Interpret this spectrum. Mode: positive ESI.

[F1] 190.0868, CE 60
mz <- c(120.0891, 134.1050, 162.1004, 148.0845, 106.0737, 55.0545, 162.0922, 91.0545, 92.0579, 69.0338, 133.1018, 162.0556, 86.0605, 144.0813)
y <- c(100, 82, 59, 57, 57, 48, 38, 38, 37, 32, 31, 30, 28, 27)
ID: Tentative composition C11H12NO2+.

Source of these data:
Instrument: Thermo Orbitrap Exploris 480
Clinical group: ME/CFS patient
Material: feces
Extract: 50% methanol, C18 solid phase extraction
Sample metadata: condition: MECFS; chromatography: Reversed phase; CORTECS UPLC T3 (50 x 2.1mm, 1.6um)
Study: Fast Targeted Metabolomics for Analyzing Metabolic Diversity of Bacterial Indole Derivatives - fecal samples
